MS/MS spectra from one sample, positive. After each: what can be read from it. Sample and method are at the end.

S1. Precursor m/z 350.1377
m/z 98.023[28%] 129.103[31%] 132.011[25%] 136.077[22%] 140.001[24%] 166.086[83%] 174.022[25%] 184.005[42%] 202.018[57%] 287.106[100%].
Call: By mass alone: 98.023 C4H4NO2+. Formula candidates: C13H24N3O6S+, score 0.09. RT = 48 s

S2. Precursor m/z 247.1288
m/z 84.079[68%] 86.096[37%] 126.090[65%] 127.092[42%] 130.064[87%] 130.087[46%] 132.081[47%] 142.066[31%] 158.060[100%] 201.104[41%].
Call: The ion is C10H19N2O5+. This scan alone may not settle the call. RT = 55 s

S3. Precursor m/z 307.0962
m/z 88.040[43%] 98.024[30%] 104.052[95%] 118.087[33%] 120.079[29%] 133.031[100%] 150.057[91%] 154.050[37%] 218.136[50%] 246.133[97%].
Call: Best ion formula, uncertain: C11H19N2O6S+. This scan alone may not settle the call. RT = 56 s

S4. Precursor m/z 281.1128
m/z 97.992[6%] 103.054[14%](C8H7+) 120.080[100%](C8H10N+) 131.051[7%] 136.061[17%](C4H10NO4+) 146.059[13%] 162.041[7%] 166.085[6%](C9H12NO2+) 181.098[7%](C9H13N2O2+) 188.070[9%](C11H10NO2+ loss of C2H7NO3).
Call: Tentatively Asp-Phe, NC(CC(=O)O)C(=O)NC(Cc1ccccc1)C(=O)O or a related isomer (C13H16N2O5, [M+H]+). Class: Carboxylic acids and derivatives. RT = 57 s.
Structure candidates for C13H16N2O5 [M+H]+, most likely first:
H-phe-asp-oh, NC(Cc1ccccc1)C(=O)NC(CC(=O)O)C(=O)O, p=0.11
Asp-Phe, NC(CC(=O)O)C(=O)NC(Cc1ccccc1)C(=O)O, p=0.10
beta-aspartyl-phenylalanine, NC(CC(=O)NC(Cc1ccccc1)C(=O)O)C(=O)O, p=0.05
O=C(O)NCCC(=O)NC(Cc1ccccc1)C(=O)O (in silico), p=0.04
something else, p=0.70

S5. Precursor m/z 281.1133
m/z 84.078[3%] 97.076[4%](C5H9N2+) 103.054[12%](C8H7+) 120.080[100%](C8H10N+) 121.083[10%] 130.066[3%] 131.048[3%] 136.076[3%] 146.062[4%] 166.087[5%].
Call: Tentatively beta-aspartyl-phenylalanine, NC(CC(=O)NC(Cc1ccccc1)C(=O)O)C(=O)O (C13H16N2O5, [M+H]+). RT = 65 s.
Structure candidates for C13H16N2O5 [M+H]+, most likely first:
beta-aspartyl-phenylalanine, NC(CC(=O)NC(Cc1ccccc1)C(=O)O)C(=O)O, p=0.51
Asp-Phe, NC(CC(=O)O)C(=O)NC(Cc1ccccc1)C(=O)O, p=0.06
something else, p=0.43

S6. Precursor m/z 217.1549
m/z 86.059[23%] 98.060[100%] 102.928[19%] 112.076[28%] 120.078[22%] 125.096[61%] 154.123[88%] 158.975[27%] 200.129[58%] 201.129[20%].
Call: Best ion formula, uncertain: C10H21N2O3+. RT = 66 s

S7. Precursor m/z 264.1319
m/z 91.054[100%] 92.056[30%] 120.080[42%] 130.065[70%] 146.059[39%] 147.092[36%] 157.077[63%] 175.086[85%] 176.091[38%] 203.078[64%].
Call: By mass alone: 120.080 C8H10N+, 91.054 C7H7+. Possible markers: 120.080 (phenylalanine immonium), 91.054 (benzyl or tropylium). RT = 67 s

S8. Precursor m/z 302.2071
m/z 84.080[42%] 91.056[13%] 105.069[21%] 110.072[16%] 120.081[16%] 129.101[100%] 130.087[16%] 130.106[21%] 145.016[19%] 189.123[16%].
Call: Best ion formula, uncertain: C14H28N3O4+. This scan alone may not settle the call. RT = 71 s

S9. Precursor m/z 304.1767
m/z 98.059[25%](C5H8NO+) 120.080[20%](C8H10N+) 172.111[16%](C12H14N+) 175.088[15%] 200.106[34%](C13H14NO+) 217.134[64%](C13H17N2O+ loss of C2H5N3O) 245.128[100%](C14H17N2O2+ loss of CH5N3) 246.131[20%] 287.150[13%](C15H19N4O2+ loss of NH3) 304.178[16%](precursor).
Call: [M+H]+ of C15H21N5O2; probably N=C(N)NCCCC1NC(=O)C(Cc2ccccc2)NC1=O or a near isomer. RT = 78 s.
Structure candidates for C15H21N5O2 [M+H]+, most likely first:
N=C(N)NCCCC1NC(=O)C(Cc2ccccc2)NC1=O, p=0.73
something else, p=0.27

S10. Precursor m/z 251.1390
m/z 103.053[48%](C8H7+) 107.048[27%] 120.081[81%](C8H10N+) 128.049[18%](C9H6N+) 131.048[21%](C9H7O+) 146.058[28%] 170.096[25%](C12H12N+ loss of CH7NO3) 188.107[100%](C12H14NO+ loss of CH5NO2) 189.108[17%] 234.112[15%](C13H16NO3+ loss of NH3).
Call: Ion C13H19N2O3+, likely [M+H]+ of C13H18N2O3; structure open. RT = 79 s.
Structure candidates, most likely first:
2-(4-aminobutanoylamino)-3-phenylpropanoic acid, NCCCC(=O)NC(Cc1ccccc1)C(=O)O as [M+H]+ (in silico), p=0.22
2-(but-3-enoylamino)-3-phenylpropanoic acid, C=CCC(=O)NC(Cc1ccccc1)C(=O)O as [M+NH4]+, p=0.05
something else, p=0.73

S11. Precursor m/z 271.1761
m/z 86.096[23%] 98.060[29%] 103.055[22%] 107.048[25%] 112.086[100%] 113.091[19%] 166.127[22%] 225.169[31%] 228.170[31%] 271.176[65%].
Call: Mass differences fit HNCO to 228.170. By mass alone: 98.060 C5H8NO+, 86.096 C5H12N+. Possible markers: 86.096 (leucine or isoleucine immonium). RT = 82 s

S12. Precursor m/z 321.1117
m/z 84.078[36%] 104.053[56%](C4H10NS+) 120.080[100%](C8H10N+) 126.052[54%] 129.103[79%](C6H13N2O+) 133.031[49%](C5H9O2S+) 150.058[60%](C5H12NO2S+) 154.052[40%] 171.079[86%] 265.084[33%](C9H17N2O5S+ loss of C3H4O).
Call: Ion C12H21N2O6S+, likely [M+H]+ of C12H20N2O6S; structure open. This scan alone may not settle the call. RT = 82 s

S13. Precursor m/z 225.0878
m/z 119.060[17%](C7H7N2+) 130.064[9%] 133.076[100%](C8H9N2+ loss of C2H4O4) 134.080[16%] 136.078[7%] 137.074[12%] 174.984[6%] 179.081[29%](C9H11N2O2+ loss of CH2O2) 207.076[16%](C10H11N2O3+ loss of H2O) 208.072[7%].
Call: Ion C10H13N2O4+, likely [M+H]+ of C10H12N2O4; structure open. RT = 88 s.
Structure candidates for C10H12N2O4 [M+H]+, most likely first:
3-[5-(2-carboxyethyl)pyrazin-2-yl]propanoic acid, O=C(O)CCc1cnc(CCC(=O)O)cn1, p=0.31
something else, p=0.69

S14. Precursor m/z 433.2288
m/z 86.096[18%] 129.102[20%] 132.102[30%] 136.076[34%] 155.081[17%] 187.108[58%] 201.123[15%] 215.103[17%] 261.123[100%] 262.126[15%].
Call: By mass alone: 86.096 C5H12N+. Possible markers: 86.096 (leucine or isoleucine immonium). RT = 96 s

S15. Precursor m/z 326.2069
m/z 84.081[13%](C5H10N+) 98.058[15%] 99.065[13%] 110.071[14%](C5H8N3+) 110.095[13%] 183.148[15%](C10H19N2O+) 195.113[16%](C10H15N2O2+) 229.155[100%](C11H21N2O3+ loss of C5H7NO) 230.157[21%] 275.130[14%].
Call: Best ion formula, uncertain: C16H28N3O4+. RT = 104 s.
Structure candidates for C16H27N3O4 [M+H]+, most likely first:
CC(C)C(NC(=O)C1CCN(C(=O)C2CCCN2)CC1)C(=O)O, p=0.18
Pro-Pro-Ile, CCC(C)C(NC(=O)C1CCCN1C(=O)C1CCCN1)C(=O)O, p=0.09
Pro-Pro-Leu, CC(C)CC(NC(=O)C1CCCN1C(=O)C1CCCN1)C(=O)O, p=0.05
something else, p=0.68

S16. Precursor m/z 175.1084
m/z 86.096[100%](C5H12N+ loss of C2H3NO3) 87.102[20%] 90.965[9%] 110.976[9%] 111.093[9%] 112.071[8%] 112.086[8%] 120.078[13%] 156.963[9%] 162.123[9%].
Call: The ion is C7H15N2O3+. This scan alone may not settle the call. RT = 107 s

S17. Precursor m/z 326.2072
m/z 129.103[6%](C6H13N2O+) 152.057[11%] 153.062[6%] 183.147[5%] 195.113[8%](C10H15N2O2+) 229.155[100%](C11H21N2O3+ loss of C5H7NO) 230.155[6%](C15H20NO+ loss of CH8N2O3) 231.159[10%] 283.050[5%] 326.205[10%](precursor).
Call: Ion C16H28N3O4+, likely [M+H]+ of C16H27N3O4; structure open. RT = 108 s.
Structure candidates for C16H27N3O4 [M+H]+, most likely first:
Pro-Pro-Ile, CCC(C)C(NC(=O)C1CCCN1C(=O)C1CCCN1)C(=O)O, p=0.14
CC(C)C(NC(=O)C1CCN(C(=O)C2CCCN2)CC1)C(=O)O, p=0.07
Pro-Pro-Leu, CC(C)CC(NC(=O)C1CCCN1C(=O)C1CCCN1)C(=O)O, p=0.05
something else, p=0.74

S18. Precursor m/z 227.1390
m/z 108.045[22%] 136.098[48%](C8H12N2+•) 137.107[99%](C8H13N2+ loss of C3H6O3) 148.098[27%](C6H14NO3+ loss of C5H5N) 149.108[46%](C9H13N2+ loss of C2H6O3) 158.027[51%] 161.107[28%](C10H13N2+ loss of CH6O3) 163.122[43%](C10H15N2+ loss of CH2O2 + H2O) 191.118[29%](C11H15N2O+ loss of 2 H2O) 212.038[100%].
Call: Ion C11H19N2O3+, likely [M+H]+ of C11H18N2O3; structure open. RT = 109 s

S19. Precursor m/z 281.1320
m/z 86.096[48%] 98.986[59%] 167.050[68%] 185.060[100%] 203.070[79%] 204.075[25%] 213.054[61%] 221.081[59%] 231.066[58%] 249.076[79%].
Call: By mass alone: 86.096 C5H12N+. Possible markers: 86.096 (leucine or isoleucine immonium). RT = 112 s

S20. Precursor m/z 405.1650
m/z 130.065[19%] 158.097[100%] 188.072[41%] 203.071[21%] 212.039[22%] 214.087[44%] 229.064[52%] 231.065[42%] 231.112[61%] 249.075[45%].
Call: By mass alone: 158.097 C11H12N+, 130.065 C9H8N+. Possible markers: 130.065 (indole methylene). RT = 113 s

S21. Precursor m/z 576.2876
m/z 86.098[12%] 171.077[9%](C7H11N2O3+) 178.070[17%](C6H12NO5+) 185.164[17%](C10H21N2O+) 189.088[36%](C10H11N3O+•) 217.081[100%](C8H13N2O5+) 218.084[8%] 261.144[16%](C11H21N2O5+) 316.149[23%](C13H22N3O6+) 386.094[9%].
Call: Ion C24H42N5O11+, likely [M+H]+ of C24H41N5O11; structure open. This scan alone may not settle the call. RT = 116 s.
Structure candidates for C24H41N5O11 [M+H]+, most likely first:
CC(C)CC(NC(=O)C(NC(=O)C(NC(=O)C(N)CC(=O)O)C(C)O)C(C)C)C(=O)NC(CCC(=O)O)C(=O)O, p=0.13
something else, p=0.87

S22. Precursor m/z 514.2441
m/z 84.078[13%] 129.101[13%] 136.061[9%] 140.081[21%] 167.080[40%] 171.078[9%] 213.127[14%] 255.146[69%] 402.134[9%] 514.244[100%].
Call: No annotation. RT = 117 s

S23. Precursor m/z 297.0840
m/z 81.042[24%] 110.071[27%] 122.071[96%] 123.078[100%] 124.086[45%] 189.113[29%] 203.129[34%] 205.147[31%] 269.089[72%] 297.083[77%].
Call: Best ion formula, uncertain: C12H17N4OS2+. RT = 119 s

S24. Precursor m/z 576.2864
m/z 126.053[12%](C4H6N4O+•) 136.061[16%] 148.060[15%](C5H10NO4+) 178.071[18%] 179.076[12%](C4H11N4O4+) 185.163[23%] 189.087[58%](C7H13N2O4+) 217.082[100%](C8H13N2O5+) 261.147[35%](C16H21O3+) 316.150[47%](C13H22N3O6+).
Call: Ion C24H42N5O11+, likely [M+H]+ of C24H41N5O11; structure open. RT = 124 s.
Structure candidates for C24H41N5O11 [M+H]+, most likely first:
CC(C)CC(NC(=O)C(NC(=O)C(NC(=O)C(N)CC(=O)O)C(C)O)C(C)C)C(=O)NC(CCC(=O)O)C(=O)O, p=0.18
something else, p=0.82

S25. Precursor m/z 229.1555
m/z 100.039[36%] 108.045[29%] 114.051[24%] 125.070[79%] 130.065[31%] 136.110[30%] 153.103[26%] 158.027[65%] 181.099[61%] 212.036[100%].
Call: Best ion formula, uncertain: C11H21N2O3+. This scan alone may not settle the call. Much of the strong signal is not assigned to this ion. RT = 124 s

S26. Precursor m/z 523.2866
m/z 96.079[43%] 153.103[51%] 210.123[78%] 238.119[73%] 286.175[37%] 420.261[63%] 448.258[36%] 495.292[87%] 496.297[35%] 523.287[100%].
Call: Mass differences fit CO to 495.292. By mass alone: 153.103 C8H13N2O+. RT = 127 s

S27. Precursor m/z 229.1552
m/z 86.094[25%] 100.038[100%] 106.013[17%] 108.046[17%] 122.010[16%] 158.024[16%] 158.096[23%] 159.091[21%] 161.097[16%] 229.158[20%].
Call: Best ion formula, uncertain: C11H21N2O3+. This scan alone may not settle the call. Much of the strong signal is not assigned to this ion. RT = 128 s

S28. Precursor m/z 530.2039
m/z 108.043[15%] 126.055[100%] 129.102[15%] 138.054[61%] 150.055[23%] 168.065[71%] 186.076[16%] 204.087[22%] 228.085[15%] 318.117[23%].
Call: By mass alone: 129.102 C6H13N2O+. RT = 130 s

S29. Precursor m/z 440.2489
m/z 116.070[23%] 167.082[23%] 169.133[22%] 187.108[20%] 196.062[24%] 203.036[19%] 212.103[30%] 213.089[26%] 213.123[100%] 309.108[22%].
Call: By mass alone: 116.070 C5H10NO2+. RT = 131 s

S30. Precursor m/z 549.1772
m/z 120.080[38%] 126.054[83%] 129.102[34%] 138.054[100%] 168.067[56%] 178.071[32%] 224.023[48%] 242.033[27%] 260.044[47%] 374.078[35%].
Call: By mass alone: 129.102 C6H13N2O+, 120.080 C8H10N+. Possible markers: 120.080 (phenylalanine immonium). RT = 133 s

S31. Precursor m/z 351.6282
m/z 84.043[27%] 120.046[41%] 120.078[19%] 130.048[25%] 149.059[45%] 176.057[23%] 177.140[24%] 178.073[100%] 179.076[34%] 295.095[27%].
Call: Unknown. RT = 136 s

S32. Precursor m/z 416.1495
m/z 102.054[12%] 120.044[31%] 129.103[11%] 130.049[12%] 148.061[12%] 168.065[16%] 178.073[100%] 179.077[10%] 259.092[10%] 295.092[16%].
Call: By mass alone: 130.049 C5H8NO3+, 129.103 C6H13N2O+, 102.054 C4H8NO2+. RT = 137 s

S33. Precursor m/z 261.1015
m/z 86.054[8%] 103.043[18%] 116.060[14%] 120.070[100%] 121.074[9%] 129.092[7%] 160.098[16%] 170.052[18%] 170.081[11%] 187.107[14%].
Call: By mass alone: 129.092 C7H13O2+. RT = 152 s

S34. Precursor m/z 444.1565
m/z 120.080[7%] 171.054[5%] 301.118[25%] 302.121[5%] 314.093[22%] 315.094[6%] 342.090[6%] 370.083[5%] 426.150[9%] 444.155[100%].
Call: By mass alone: 120.080 C8H10N+. Possible markers: 120.080 (phenylalanine immonium). RT = 243 s

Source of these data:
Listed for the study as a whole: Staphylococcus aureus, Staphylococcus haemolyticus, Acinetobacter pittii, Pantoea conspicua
Instrument: maXis
Study design: Bacterial isolates from the International Space Station were extracted with 50% methanol and profiled by C18 LC-MS/MS in positive mode. The study pairs metabolomic data with metagenomes of each isolate. Runs include isolate samples, solvent and resuspension buffer blanks.
This injection: method: C18 reversed phase, positive mode, maXis Impact; material: bacterial isolate extract; extract: 50% methanol
Study: Metabolome vs Metagenome Project
MassIVE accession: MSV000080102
